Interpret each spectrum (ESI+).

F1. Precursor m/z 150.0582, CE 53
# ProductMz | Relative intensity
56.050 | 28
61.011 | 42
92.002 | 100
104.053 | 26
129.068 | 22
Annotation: Precursor loses CH2O2 to 104.053. Small ions: 56.050 C3H6N+. No confident formula. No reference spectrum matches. Eluted at 0.7 min.

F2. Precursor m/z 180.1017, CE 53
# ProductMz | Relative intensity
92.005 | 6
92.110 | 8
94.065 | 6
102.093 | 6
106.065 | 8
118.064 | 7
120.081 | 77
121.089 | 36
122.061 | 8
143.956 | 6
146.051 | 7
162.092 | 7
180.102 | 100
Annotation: Precursor loses C2H4O2 to 120.081. Ion C10H14NO2+, likely [M+H]+ of C10H13NO2; structure open. Confidence 0.77. Eluted at 1.3 min.

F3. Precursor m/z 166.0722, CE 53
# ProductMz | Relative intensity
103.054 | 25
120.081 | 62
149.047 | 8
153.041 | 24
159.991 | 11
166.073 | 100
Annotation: The ion is C6H8N5O+. A better scan would help confirm this. Some main peaks are unassigned, so the spectrum may be mixed. The spectrum may be mixed. Eluted at 4.4 min.

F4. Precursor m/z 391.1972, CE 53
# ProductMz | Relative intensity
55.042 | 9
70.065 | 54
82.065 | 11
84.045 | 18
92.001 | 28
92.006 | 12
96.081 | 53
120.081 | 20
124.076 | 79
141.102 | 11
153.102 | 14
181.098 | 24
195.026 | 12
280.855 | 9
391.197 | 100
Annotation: Fragment formulas: 124.076 C7H10NO+, 70.065 C4H8N+. Ion C19H27N4O5+, likely [M+H]+ of C19H26N4O5; structure open. Confidence 0.88. Eluted at 6.1 min.

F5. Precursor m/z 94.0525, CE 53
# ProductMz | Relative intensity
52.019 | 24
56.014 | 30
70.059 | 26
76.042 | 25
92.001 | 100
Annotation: Precursor loses H2O to 76.042. No confident formula. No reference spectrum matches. Eluted at 6.3 min.

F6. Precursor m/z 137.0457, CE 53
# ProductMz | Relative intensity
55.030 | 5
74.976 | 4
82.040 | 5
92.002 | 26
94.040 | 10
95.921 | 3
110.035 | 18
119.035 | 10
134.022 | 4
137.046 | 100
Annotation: Precursor loses H2O to 119.035, HCN to 110.035, HNCO to 94.040. The ion is C5H5N4O+. Confidence 1.00. Eluted at 8.0 min.

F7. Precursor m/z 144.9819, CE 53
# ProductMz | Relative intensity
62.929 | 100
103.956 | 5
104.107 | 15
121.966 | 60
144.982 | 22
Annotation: Reads as inorganic or metal-containing ion. Confidence 0.80. Eluted at 8.5 min.

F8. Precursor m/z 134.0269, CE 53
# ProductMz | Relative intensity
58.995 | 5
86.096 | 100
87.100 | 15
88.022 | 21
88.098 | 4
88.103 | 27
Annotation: Fragments: 88.022 C3H6NS+, 58.995 C2H3S+. The ion is C4H8NO2S+. Some main peaks are unassigned, so the spectrum may be mixed. The spectrum may be mixed. Eluted at 8.5 min.

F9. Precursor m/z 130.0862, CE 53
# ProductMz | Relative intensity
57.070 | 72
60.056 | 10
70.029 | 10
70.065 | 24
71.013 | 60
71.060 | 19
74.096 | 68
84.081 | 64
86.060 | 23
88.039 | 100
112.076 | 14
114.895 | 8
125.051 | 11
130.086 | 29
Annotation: Precursor loses C3H6 to 88.039, CH2O2 to 84.081, C3H9N to 71.013. Main product ions: 88.039 C3H6NO2+, 74.096 C4H12N+, 57.070 C4H9+. Ion C6H12NO2+, likely [M+H]+ of C6H11NO2; structure open. Confidence 0.85. The spectrum may be mixed. Eluted at 10.9 min.

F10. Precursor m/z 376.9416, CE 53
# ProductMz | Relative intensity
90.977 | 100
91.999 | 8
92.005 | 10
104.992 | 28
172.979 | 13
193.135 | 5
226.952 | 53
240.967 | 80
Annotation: Probably not a sample metabolite as such: salt cluster ion, C6H3O6F6Na4+. Confidence 0.81. Eluted at 11.7 min.

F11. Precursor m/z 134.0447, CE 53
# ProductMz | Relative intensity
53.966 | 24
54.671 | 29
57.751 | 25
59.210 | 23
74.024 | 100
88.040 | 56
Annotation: Precursor loses CH2O2 to 88.040, C2H4O2 to 74.024. Tentatively Aspartic acid, NC(CC(=O)O)C(=O)O or a related isomer (C4H7NO4, [M+H]+). Confidence 0.52. Eluted at 13.2 min.
Structure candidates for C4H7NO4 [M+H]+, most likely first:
Aspartic acid, NC(CC(=O)O)C(=O)O (0.48)
3-[formyl(hydroxy)amino]propanoic acid, O=CN(O)CCC(=O)O (0.05)
Iminodiacetic acid, O=C(O)CNCC(=O)O (0.04)
other (0.43)

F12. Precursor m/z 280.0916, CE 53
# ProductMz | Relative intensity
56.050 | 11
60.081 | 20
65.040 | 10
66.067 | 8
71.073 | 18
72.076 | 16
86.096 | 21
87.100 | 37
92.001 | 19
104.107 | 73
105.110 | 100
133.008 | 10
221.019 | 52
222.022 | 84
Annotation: Precursor loses C3H9N to 221.019. Fragment formulas: 221.019 C5H11NaO6P+, 104.107 C5H14NO+, 86.096 C5H12N+. The ion is C8H20NNaO6P+. Some main peaks are unassigned, so the spectrum may be mixed. Eluted at 13.4 min.

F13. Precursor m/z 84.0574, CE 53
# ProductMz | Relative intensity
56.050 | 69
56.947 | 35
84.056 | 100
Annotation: Ion C3H6N3+, likely [M+H]+ of C3H5N3; structure open. The spectrum may be mixed. Eluted at 13.7 min.

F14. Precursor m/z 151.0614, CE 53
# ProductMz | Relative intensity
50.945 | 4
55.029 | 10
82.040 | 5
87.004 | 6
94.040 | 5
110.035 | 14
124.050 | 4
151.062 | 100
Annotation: Precursor loses HCN to 124.050. The ion is C6H7N4O+. A better scan would help confirm this. Confidence 0.98. Eluted at 14.0 min.

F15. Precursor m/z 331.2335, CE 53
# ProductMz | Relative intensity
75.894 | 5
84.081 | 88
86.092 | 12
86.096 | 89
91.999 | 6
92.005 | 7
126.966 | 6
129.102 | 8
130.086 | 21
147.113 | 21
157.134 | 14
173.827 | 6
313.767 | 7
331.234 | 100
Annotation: Best ion formula, uncertain: C15H31N4O4+. Confidence 0.74. Eluted at 14.9 min.
Structure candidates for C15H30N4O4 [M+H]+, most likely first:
alanylleucyllysine, CC(C)CC(NC(=O)C(C)N)C(=O)NC(CCCCN)C(=O)O (0.13)
alanylisoleucyllysine, CCC(C)C(NC(=O)C(C)N)C(=O)NC(CCCCN)C(=O)O (0.11)
isoleucylalanyllysine, CCC(C)C(N)C(=O)NC(C)C(=O)NC(CCCCN)C(=O)O (0.05)
leucylalanyllysine, CC(C)CC(N)C(=O)NC(C)C(=O)NC(CCCCN)C(=O)O (0.04)
other (0.67)

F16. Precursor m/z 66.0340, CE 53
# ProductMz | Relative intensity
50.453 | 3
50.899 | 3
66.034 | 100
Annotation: Best ion formula, uncertain: C4H4N+. Another ion of the same compound would help confirm this. Eluted at 15.8 min.

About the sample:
Acquired on: Thermo Q Exactive Orbitrap
Run type: pooled QC
This injection: chromatography: HILIC; Merck SeQuant ZIC-HILIC (150 x 2.1 mm, 5 µm); material: Duodenum
Title: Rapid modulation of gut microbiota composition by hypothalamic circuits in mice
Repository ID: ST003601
